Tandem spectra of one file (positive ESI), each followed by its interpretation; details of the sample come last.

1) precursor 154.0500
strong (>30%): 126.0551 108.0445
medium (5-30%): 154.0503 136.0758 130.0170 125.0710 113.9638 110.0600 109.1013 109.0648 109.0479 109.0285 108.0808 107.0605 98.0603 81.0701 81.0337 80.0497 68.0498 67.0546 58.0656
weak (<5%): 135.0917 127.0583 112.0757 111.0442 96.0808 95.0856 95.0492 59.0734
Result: Likely formula C7H7NO3 ([M+H]+, ion C7H8NO3+). Elutes at 0.3 min.
Peaks: 67.0546 = C5H7+ (loss of C2HNO3); 68.0498 = C4H6N+ (loss of C3H2O3); 80.0497 = C5H6N+ (loss of C2H2O3); 81.0337 = C5H5O+ (loss of C2H3NO2); 95.0492 = C6H7O+ (loss of CHNO2); 98.0603 = C5H8NO+ (loss of C2O2); 108.0445 = C6H6NO+ (loss of CH2O2); 109.0285 = C6H5O2+ (loss of CH3NO); 110.0600 = C6H8NO+ (loss of CO2); 111.0442 = C6H7O2+ (loss of HNCO); 126.0551 = C6H8NO2+ (loss of CO); 154.0503 = C7H8NO3+ (precursor)

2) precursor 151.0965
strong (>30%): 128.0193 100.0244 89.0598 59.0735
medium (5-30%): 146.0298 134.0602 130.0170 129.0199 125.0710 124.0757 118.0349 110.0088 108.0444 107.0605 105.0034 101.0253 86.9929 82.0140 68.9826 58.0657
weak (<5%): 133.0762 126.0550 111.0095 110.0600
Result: Ion formula probably C6H15O4+. Much of the strong signal is not assigned to this ion. Elutes at 0.4 min.

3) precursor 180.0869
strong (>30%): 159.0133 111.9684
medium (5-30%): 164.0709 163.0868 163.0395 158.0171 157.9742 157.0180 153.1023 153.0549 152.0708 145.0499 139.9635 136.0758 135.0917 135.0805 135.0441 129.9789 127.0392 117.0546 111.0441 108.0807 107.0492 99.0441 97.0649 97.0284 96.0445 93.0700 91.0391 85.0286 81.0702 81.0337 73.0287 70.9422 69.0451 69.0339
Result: Ion formula probably C6H14NO5+. Much of the strong signal is not assigned to this ion. Elutes at 0.3 min.

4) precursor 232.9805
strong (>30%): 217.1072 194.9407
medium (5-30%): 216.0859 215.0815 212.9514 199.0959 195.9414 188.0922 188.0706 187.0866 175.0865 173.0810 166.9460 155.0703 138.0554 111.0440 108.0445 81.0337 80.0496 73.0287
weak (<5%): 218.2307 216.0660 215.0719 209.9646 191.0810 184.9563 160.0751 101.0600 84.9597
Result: Not annotated. Elutes at 0.4 min.

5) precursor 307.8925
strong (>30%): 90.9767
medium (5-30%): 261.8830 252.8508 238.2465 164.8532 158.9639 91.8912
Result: Reads as inorganic or metal-containing ion. Elutes at 0.2 min.

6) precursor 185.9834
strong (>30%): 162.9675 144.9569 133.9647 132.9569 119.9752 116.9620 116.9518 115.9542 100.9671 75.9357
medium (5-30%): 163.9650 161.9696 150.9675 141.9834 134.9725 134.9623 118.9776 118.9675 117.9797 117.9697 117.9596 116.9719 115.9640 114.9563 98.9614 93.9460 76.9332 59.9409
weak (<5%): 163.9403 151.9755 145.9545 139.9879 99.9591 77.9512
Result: Reads as inorganic or metal-containing ion. Elutes at 0.2 min.

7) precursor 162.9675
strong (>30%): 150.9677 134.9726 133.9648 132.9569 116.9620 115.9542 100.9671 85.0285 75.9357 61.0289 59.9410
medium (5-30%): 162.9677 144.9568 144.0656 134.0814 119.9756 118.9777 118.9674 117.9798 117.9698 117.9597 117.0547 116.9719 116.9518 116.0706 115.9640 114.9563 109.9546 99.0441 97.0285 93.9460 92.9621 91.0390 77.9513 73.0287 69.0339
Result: Reads as inorganic or metal-containing ion. Elutes at 0.2 min.

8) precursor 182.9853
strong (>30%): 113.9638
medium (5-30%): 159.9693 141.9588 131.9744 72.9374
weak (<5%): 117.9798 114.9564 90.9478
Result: Reads as inorganic or metal-containing ion. Elutes at 0.3 min.

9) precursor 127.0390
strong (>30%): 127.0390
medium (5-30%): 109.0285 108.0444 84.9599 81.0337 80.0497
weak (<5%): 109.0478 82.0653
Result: Ion formula C6H7O3+; adduct and structure open. Elutes at 0.3 min.

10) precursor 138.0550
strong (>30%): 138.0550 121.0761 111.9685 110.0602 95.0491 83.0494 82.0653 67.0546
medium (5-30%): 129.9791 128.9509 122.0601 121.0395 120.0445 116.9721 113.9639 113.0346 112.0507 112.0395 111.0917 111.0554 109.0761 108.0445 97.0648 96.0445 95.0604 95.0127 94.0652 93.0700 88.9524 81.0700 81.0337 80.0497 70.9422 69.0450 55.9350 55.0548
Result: Ion formula C7H8NO2+; adduct and structure open. Elutes at 0.3 min.

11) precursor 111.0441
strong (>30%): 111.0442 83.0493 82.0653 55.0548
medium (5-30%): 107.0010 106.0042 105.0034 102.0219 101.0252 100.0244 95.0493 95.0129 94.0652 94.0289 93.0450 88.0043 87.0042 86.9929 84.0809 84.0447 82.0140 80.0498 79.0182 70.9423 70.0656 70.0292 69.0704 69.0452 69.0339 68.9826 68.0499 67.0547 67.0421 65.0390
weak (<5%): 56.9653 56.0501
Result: Likely formula C6H6O2 ([M+H]+, ion C6H7O2+). Elutes at 0.3 min.

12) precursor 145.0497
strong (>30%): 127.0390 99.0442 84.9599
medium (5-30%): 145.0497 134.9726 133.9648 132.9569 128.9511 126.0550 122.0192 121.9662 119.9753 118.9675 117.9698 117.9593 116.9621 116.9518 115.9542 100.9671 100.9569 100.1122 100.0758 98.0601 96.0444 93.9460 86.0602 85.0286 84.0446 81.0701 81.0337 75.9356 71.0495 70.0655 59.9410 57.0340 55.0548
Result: Ion formula C6H9O4+; adduct and structure open. Much of the strong signal is not assigned to this ion. Elutes at 0.3 min.

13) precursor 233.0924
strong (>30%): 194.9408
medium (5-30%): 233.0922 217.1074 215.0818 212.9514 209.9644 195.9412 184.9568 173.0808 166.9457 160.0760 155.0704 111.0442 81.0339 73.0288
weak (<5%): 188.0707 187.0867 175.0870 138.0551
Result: Ion formula C12H13N2O3+; adduct and structure open. This scan alone may not settle the call. Much of the strong signal is not assigned to this ion. Elutes at 0.4 min.

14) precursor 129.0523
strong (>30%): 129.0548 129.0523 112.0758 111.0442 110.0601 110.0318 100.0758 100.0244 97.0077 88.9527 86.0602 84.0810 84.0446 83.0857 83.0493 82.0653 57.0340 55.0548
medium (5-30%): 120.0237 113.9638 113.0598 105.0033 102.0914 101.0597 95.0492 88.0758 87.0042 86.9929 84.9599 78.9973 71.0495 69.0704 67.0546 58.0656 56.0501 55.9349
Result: Neutral losses: C3H6 to 87.0042. Small ions: 84.0446 C4H6NO+, 57.0340 C3H5O+, 56.0501 C3H6N+. Elutes at 0.3 min.

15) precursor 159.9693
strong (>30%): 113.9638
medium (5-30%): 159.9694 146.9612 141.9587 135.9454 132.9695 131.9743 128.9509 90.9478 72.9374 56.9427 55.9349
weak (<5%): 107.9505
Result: Reads as inorganic or metal-containing ion. Elutes at 0.4 min.

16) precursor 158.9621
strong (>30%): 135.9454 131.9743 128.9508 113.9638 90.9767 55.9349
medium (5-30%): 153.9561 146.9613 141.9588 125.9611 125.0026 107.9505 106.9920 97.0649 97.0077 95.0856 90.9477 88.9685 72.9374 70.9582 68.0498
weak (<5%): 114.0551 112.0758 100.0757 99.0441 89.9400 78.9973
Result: Reads as inorganic or metal-containing ion. Elutes at 0.2 min.

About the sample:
Instrument: Q Exactive
Study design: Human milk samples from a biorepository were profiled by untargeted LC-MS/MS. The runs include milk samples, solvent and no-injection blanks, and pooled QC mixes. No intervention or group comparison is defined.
Method: solvent blank
Run type: blank
Keywords: Human milk, Breastmilk
MassIVE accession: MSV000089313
